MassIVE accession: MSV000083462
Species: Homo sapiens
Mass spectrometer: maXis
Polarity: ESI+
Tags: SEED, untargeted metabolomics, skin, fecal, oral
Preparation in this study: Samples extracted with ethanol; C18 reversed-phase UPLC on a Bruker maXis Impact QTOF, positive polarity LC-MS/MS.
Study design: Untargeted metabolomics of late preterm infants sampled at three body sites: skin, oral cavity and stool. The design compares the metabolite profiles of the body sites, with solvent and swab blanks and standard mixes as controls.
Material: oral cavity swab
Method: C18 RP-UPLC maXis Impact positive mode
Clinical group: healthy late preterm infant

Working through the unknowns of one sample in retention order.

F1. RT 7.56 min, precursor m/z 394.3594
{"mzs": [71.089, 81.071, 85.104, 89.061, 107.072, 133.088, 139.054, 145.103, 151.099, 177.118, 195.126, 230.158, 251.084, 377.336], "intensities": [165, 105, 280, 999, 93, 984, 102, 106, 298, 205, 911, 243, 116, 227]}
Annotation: Mass differences fit NH3 to 377.336. Composition C21H48NO5+; not identified further. A better scan would help confirm this.

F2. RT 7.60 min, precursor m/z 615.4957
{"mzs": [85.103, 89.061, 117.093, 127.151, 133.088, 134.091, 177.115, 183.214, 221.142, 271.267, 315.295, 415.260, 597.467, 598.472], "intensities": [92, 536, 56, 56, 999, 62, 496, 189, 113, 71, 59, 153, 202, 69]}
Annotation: By mass alone: 117.093 C6H13O2+, 89.061 C4H9O2+, 85.103 C6H13+. Ranked ion formulas (unconfirmed): C34H67N2O7+, score 0.64. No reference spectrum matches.

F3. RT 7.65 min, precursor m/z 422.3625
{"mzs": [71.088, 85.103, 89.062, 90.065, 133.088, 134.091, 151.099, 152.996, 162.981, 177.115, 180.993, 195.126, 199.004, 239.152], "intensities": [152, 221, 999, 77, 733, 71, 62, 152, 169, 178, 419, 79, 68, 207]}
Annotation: By mass alone: 89.062 C4H9O2+, 85.103 C6H13+, 71.088 C5H11+. No formula scored well. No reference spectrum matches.

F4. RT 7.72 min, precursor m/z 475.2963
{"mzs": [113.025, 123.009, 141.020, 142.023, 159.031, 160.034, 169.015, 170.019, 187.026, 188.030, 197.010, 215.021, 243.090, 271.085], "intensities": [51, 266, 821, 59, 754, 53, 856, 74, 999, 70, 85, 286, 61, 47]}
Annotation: Likely formula C24H42O9 ([M+H]+, ion C24H43O9+). A better scan would help confirm this. (p = 0.84).
Candidates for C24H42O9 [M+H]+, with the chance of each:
- CCCCOC(=O)CC(C(=O)OCCCC)C(C(=O)OCCCC)C(O)C(=O)OCCCC (in silico), p=10%
- none of these, p=90%

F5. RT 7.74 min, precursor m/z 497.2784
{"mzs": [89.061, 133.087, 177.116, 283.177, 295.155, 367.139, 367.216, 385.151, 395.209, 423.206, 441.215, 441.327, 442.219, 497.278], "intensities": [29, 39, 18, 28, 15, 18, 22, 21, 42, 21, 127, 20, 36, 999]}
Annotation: Mass differences fit C4H8 to 441.215. Best ion formula, uncertain: C24H42NaO9+. A better scan would help confirm this. (p = 0.71)

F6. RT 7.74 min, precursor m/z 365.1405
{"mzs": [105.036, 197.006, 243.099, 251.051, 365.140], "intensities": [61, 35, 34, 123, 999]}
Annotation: [M+Na]+ of C20H22O5; a weak lead is Di(propylene glycol) dibenzoate, CC(COCC(C)OC(=O)c1ccccc1)OC(=O)c1ccccc1 or something close to it. A better scan would help confirm this. (p = 0.58).
Candidates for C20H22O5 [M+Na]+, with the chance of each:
- Di(propylene glycol) dibenzoate, CC(COCC(C)OC(=O)c1ccccc1)OC(=O)c1ccccc1, p=10%
- 3-(3-benzoyloxypropoxy)propyl benzoate, O=C(OCCCOCCCOC(=O)c1ccccc1)c1ccccc1, p=5%
- 2-(2-benzoyloxypropoxy)propyl benzoate, CC(COC(=O)c1ccccc1)OCC(C)OC(=O)c1ccccc1, p=4%
- [2-(benzoyloxymethyl)-2-(hydroxymethyl)butyl] benzoate, CCC(CO)(COC(=O)c1ccccc1)COC(=O)c1ccccc1, p=3%
- none of these, p=78%

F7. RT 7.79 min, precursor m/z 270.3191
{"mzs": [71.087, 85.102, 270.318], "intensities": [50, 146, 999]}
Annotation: Composition C18H40N+; not identified further. A better scan would help confirm this. (p = 0.98)

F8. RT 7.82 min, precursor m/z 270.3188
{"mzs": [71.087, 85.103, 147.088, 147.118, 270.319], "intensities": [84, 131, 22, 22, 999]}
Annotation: Composition C18H40N+; not identified further. A better scan would help confirm this. (p = 0.95)

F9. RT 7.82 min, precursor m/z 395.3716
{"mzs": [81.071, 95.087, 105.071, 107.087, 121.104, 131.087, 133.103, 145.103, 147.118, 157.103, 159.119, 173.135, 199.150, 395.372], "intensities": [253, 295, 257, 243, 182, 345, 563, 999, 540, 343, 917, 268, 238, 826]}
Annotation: Likely formula C29H50O2 ([M+H-2H2O]+, ion C29H47+). (p = 0.90)

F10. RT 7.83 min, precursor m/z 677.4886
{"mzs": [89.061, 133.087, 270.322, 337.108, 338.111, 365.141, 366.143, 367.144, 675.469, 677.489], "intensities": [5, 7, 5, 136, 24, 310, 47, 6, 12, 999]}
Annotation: Best ion formula, uncertain: C34H70NaO11+. Another ion of the same compound would help confirm this.

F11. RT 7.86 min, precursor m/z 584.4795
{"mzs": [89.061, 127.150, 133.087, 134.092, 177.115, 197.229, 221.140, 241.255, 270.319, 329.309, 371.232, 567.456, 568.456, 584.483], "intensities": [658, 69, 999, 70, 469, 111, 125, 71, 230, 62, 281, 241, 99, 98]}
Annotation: Mass differences fit NH3 to 567.456. Best ion formula, uncertain: C30H66NO9+. A better scan would help confirm this. (p = 0.64)

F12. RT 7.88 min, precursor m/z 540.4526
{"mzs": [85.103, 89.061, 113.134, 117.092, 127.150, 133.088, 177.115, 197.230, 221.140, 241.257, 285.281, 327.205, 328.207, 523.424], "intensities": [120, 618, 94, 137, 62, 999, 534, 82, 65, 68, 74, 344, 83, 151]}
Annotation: Mass differences fit NH3 to 523.424. Best ion formula, uncertain: C28H62NO8+. A better scan would help confirm this. (p = 0.67).
Candidates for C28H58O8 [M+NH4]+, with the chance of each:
- CCCCCCCCCCCCCCOCCOCCOCCOCCOCCOCCOCCO, p=35%
- none of these, p=65%

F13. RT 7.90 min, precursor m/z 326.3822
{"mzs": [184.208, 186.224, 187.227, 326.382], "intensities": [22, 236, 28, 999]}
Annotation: [M]+ of C22H48N; a weak lead is Didecyl-dimethylammonium, CCCCCCCCCC[N+](C)(C)CCCCCCCCCC or something close to it. Likely class: Organonitrogen compounds. A better scan would help confirm this. (p = 0.67).
Candidates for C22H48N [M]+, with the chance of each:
- Didecyl-dimethylammonium, CCCCCCCCCC[N+](C)(C)CCCCCCCCCC, p=67%
- none of these, p=33%

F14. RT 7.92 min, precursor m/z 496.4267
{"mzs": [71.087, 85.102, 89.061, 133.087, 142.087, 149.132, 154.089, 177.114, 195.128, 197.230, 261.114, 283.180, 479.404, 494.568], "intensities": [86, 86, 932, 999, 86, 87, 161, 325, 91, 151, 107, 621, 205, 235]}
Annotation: Mass differences fit NH3 to 479.404. Likely formula C26H54O7 ([M+NH4]+, ion C26H58NO7+). (p = 0.87).
Candidates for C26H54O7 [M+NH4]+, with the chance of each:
- 3,6,9,12,15,18-Hexaoxadotriacontan-1-ol, CCCCCCCCCCCCCCOCCOCCOCCOCCOCCOCCO, p=30%
- CCCCCCCCCCCCC(C)OCCOCCOCCOCCOCCOCCO (in silico), p=7%
- none of these, p=63%

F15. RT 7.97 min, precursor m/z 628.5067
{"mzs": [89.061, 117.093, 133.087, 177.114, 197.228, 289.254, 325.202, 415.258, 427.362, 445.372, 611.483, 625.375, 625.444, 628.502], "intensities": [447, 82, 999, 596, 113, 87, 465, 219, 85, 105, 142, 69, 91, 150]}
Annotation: Mass differences fit NH3 to 611.483. Best ion formula, uncertain: C32H70NO10+. A better scan would help confirm this. (p = 0.74).
Candidates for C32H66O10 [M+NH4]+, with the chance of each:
- CCCCCCCCCCCCCCOCCOCCOCCOCCOCCOCCOCCOCCOCCO, p=30%
- CCCCCCCCOCCOCCOCCOCCOCCOCCOCCOCCOCCOCCCCCC, p=4%
- CCCCCCCOCCOCCOCCOCCOCCOCCOCCOCCOCCOCCCCCCC, p=3%
- none of these, p=63%
